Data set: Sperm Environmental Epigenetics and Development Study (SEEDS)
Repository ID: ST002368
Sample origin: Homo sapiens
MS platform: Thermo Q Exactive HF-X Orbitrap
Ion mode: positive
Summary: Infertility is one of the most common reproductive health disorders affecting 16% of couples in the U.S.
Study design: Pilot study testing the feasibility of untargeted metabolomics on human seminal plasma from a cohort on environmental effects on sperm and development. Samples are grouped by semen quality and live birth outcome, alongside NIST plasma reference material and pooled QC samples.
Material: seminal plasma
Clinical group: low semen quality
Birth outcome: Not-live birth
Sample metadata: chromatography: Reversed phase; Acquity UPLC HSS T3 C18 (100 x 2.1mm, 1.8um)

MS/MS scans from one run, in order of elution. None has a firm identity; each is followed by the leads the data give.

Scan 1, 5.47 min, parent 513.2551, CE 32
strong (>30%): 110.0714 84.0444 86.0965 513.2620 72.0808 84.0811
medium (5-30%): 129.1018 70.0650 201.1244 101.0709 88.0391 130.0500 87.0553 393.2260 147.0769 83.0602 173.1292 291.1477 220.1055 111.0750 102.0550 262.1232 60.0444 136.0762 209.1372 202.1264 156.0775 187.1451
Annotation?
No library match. Candidate ion formulas, none certain: C23H37N4O9+, score 0.14. Low-mass fragments fit 173.1292 C8H17N2O2+, 147.0769 C5H11N2O3+, 136.0762 C8H10NO+, 130.0500 C5H8NO3+, 110.0714 C5H8N3+, 102.0550 C4H8NO2+, 101.0709 C4H9N2O+, 88.0391 C3H6NO2+, 87.0553 C3H7N2O+, 86.0965 C5H12N+, 84.0811 C5H10N+, 84.0444 C4H6NO+, 83.0602 C4H7N2+, 72.0808 C4H10N+, 70.0650 C4H8N+, 60.0444 C2H6NO+. Possible markers: 110.0714 (histidine immonium), 86.0965 (leucine or isoleucine immonium), 84.0811 (lysine or pipecolate immonium).

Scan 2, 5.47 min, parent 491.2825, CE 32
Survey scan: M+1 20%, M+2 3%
strong (>30%): 371.2400 491.2825 [C20H39N6O8+ precursor] 288.2029 [C12H26N5O3+] 227.1390 [C11H19N2O3+]
medium (5-30%): 473.2720 [C20H37N6O7+] 70.0653 [C4H8N+] 181.1338 [C10H17N2O+] 126.0547 [C6H8NO2+] 153.1016 [C8H13N2O+] 112.0869 [C5H10N3+] 295.1762 84.0446 [C4H6NO+] 271.1761 [C12H23N4O3+] 175.1192 [C6H15N4O2+] 269.1607 214.1666 [C9H20N5O+] 153.1377 193.0969 [C10H13N2O2+] 229.1562 258.1558 [C10H20N5O3+]
weak (<5%): 240.1455 [C10H18N5O2+] 354.2124 [C15H32NO8+] 155.1178 [C8H15N2O+] 110.0718 [C5H8N3+] 86.0602 140.0830 312.1937 86.0964
Which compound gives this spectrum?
C20H39N6O8+; most likely C20H38N6O8 as [M+H]+. No structure assigned. Estimated probability 0.83.

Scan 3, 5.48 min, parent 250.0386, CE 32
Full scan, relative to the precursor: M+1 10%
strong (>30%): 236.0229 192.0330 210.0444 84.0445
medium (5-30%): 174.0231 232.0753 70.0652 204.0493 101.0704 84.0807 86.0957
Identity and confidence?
Probably not a sample metabolite as such: calcium adduct ion, CaC10H12NO4+. This scan alone may not settle the call. Estimated probability 0.81.

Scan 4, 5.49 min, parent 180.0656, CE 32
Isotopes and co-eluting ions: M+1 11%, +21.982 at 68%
strong (>30%): 105.0336 [C7H5O+]
weak (<5%): 174.1022
Best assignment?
The ion is C9H10NO3+. Estimated probability 1.00.

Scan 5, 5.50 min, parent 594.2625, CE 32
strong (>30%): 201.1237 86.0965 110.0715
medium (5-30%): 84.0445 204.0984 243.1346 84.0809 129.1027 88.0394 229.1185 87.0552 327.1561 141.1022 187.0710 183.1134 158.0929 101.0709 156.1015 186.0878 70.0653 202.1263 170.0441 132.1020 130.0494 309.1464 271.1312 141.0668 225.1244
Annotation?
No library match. Candidate ion formulas, none certain: C23H40N5O13+, score 0.08. Low-mass fragments fit 158.0929 C6H12N3O2+, 141.1022 C7H13N2O+, 132.1020 C6H14NO2+, 130.0494 C5H8NO3+, 129.1027 C6H13N2O+, 110.0715 C5H8N3+, 101.0709 C4H9N2O+, 88.0394 C3H6NO2+, 87.0552 C3H7N2O+, 86.0965 C5H12N+, 84.0809 C5H10N+, 84.0445 C4H6NO+, 70.0653 C4H8N+. Possible markers: 110.0715 (histidine immonium), 86.0965 (leucine or isoleucine immonium), 84.0809 (lysine or pipecolate immonium). The spectrum may be mixed.

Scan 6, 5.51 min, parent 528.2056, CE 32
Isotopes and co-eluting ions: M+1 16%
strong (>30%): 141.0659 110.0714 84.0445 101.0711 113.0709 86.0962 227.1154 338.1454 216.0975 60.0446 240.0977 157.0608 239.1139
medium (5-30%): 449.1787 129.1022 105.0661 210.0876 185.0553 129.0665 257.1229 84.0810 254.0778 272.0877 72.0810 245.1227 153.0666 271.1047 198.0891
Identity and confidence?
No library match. No confident formula. Low-mass fragments fit 157.0608 C6H9N2O3+, 141.0659 C6H9N2O2+, 129.1022 C6H13N2O+, 129.0665 C5H9N2O2+, 113.0709 C5H9N2O+, 110.0714 C5H8N3+, 105.0661 C3H9N2O2+, 101.0711 C4H9N2O+, 86.0962 C5H12N+, 84.0810 C5H10N+, 84.0445 C4H6NO+, 72.0810 C4H10N+, 60.0446 C2H6NO+. Possible markers: 110.0714 (histidine immonium), 86.0962 (leucine or isoleucine immonium), 84.0810 (lysine or pipecolate immonium).

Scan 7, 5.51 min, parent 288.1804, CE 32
strong (>30%): 99.0441 [C5H7O2+] 70.0652 [C4H8N+] 175.1194 271.1760 199.0969 [C10H15O4+]
medium (5-30%): 60.0560 229.1544 112.0872 86.0964 [C5H12N+] 157.1100 158.0943 228.1726 225.1723
weak (<5%): 175.1521 84.0444 [C4H6NO+] 212.1262 72.0467 140.0818 254.1540 110.0715 205.1463 134.1182
Annotation?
Tentative composition C14H26NO5+. This scan alone may not settle the call. Estimated probability 0.73. The spectrum may be mixed.

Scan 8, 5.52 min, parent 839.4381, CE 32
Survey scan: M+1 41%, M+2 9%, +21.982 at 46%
strong (>30%): 110.0714 [C5H8N3+] 839.4374 [C35H59N12O12+ precursor] 223.1554 [C11H19N4O+] 251.1502 [C12H19N4O2+] 178.1340 [C10H16N3+]
medium (5-30%): 290.1611 86.0965 [C5H12N+] 138.0666 [C6H8N3O+] 242.1499 [C11H20N3O3+] 243.1341 [C11H19N2O4+] 206.1290 [C11H16N3O+] 101.0710 [C4H9N2O+] 589.2934 312.1299 580.2859 260.1602 [C11H22N3O4+]
weak (<5%): 452.2266 365.1938 458.2019 [C21H32NO10+] 308.1713 240.0973 [C10H14N3O4+] 83.0603 [C4H7N2+] 708.3439 216.0977 [C8H14N3O4+] 201.0976 [C7H13N4O3+] 198.0873 84.0445 330.1420
What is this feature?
C35H59N12O12+; most likely C35H58N12O12 as [M+H]+. No structure assigned. Likely class: Polypeptides. Estimated probability 0.81.

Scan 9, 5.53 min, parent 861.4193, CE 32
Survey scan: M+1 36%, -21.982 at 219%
strong (>30%): 861.4211 [C35H58N12NaO12+ precursor]
medium (5-30%): 748.3352 446.2128 492.2173 620.2753 574.2696 405.1865 359.1803 491.2309
weak (<5%): 72.0811 [C4H10N+] 602.2641 456.1965 702.3281 [C28H45N11NaO9+] 703.3175 474.2102 575.2590 110.0716 [C5H8N3+] 297.1206 428.2088 370.1406 416.1990 473.2251 462.2036 611.2736 730.3327 171.1500 [C9H19N2O+] 199.1458 498.1876
What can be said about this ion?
C35H58N12NaO12+; most likely C35H58N12O12 as [M+Na]+. No structure assigned. This ion alone may not settle the call. Estimated probability 0.75.

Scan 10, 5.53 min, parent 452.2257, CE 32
strong (>30%): 110.0715 [C5H8N3+] 251.1499 223.1555 [C11H19N4O+] 452.2244 [C19H30N7O6+ precursor]
medium (5-30%): 434.2155 [C19H28N7O5+] 178.1342 [C10H16N3+] 86.0965 [C5H12N+] 424.2329 129.1028 [C6H13N2O+] 138.0664 [C6H8N3O+] 290.1612 84.0809 [C5H10N+] 406.2198 [C18H28N7O4+] 84.0442 [C4H6NO+]
weak (<5%): 152.0822 [C7H10N3O+] 206.1296 339.1418 240.1357 365.1960 201.1241 247.1553 70.0652 311.1432 72.0807 407.2043 171.1126 83.0608 275.1474
Annotation?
Tentative composition C19H30N7O6+. Estimated probability 0.83. The spectrum may be mixed.

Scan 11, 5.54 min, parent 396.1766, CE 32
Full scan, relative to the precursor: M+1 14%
strong (>30%): 120.0810 [C8H10N+]
medium (5-30%): 267.1339 [C13H19N2O4+] 277.1180 [C14H17N2O4+] 249.1241 [C13H17N2O3+]
weak (<5%): 360.1553 84.0444 130.0487 110.0716
Annotation?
Tentatively Phe-Glu-Thr, CC(O)C(NC(=O)C(CCC(=O)O)NC(=O)C(N)Cc1ccccc1)C(=O)O or a related isomer (C18H25N3O7, [M+H]+). Estimated probability 0.51.

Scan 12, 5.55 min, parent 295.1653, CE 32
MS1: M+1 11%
strong (>30%): 120.0809 [C8H10N+] 166.0863 [C9H12NO2+] 136.0758 [C8H10NO+]
medium (5-30%): 84.0444 [C4H6NO+] 186.0918 [C12H12NO+] 232.0967 [C13H14NO3+] 278.0975 130.0482 131.0492 [C9H7O+]
weak (<5%): 159.0919 [C10H11N2+] 119.0495 [C8H7O+] 149.0596 132.0813 86.0961 208.1435 103.0535 158.0612 91.0545 132.1024 287.1595 170.0607
Identity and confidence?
[M+H]+ of C15H22N2O4; probably H-Tyr-Leu-OH, CC(C)CC(NC(=O)C(N)Cc1ccc(O)cc1)C(=O)O or a near isomer. Likely class: Carboxylic acids and derivatives. Estimated probability 0.84.
Ranked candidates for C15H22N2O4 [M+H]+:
  H-Tyr-Ile-OH, CCC(C)C(NC(=O)C(N)Cc1ccc(O)cc1)C(=O)O 0.14
  H-Tyr-Leu-OH, CC(C)CC(NC(=O)C(N)Cc1ccc(O)cc1)C(=O)O 0.13
  not listed 0.73

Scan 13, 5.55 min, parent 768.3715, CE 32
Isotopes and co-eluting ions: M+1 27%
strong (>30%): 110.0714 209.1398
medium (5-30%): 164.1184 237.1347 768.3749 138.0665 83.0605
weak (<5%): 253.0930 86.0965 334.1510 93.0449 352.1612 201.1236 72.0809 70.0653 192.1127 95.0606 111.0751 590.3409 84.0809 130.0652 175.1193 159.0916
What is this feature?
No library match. No confident formula. Low-mass fragments fit 164.1184 C9H14N3+, 138.0665 C6H8N3O+, 110.0714 C5H8N3+, 83.0605 C4H7N2+. Possible markers: 110.0714 (histidine immonium).

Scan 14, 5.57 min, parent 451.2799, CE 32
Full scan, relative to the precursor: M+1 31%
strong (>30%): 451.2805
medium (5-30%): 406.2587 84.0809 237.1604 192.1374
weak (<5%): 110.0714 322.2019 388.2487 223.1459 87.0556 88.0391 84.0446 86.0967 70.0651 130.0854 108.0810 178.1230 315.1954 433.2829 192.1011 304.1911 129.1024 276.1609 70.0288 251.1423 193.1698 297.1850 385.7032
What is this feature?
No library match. No confident formula. Mass differences fit CH3NO to 406.2587. Low-mass fragments fit 110.0714 C5H8N3+, 108.0810 C7H10N+, 88.0391 C3H6NO2+, 87.0556 C3H7N2O+, 86.0967 C5H12N+, 84.0809 C5H10N+, 84.0446 C4H6NO+, 70.0651 C4H8N+. Possible markers: 110.0714 (histidine immonium), 84.0809 (lysine or pipecolate immonium).

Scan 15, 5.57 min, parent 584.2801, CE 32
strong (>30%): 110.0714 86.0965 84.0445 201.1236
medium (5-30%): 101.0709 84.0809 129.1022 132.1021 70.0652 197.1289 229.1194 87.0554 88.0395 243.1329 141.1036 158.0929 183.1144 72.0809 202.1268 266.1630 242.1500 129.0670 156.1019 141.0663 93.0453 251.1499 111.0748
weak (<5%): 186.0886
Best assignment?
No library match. No confident formula. Low-mass fragments fit 158.0929 C6H12N3O2+, 156.1019 C8H14NO2+, 141.0663 C6H9N2O2+, 132.1021 C6H14NO2+, 129.1022 C6H13N2O+, 110.0714 C5H8N3+, 101.0709 C4H9N2O+, 93.0453 C5H5N2+, 88.0395 C3H6NO2+, 87.0554 C3H7N2O+, 86.0965 C5H12N+, 84.0809 C5H10N+, 84.0445 C4H6NO+, 72.0809 C4H10N+, 70.0652 C4H8N+. Possible markers: 110.0714 (histidine immonium), 86.0965 (leucine or isoleucine immonium), 84.0809 (lysine or pipecolate immonium). The spectrum may be mixed.
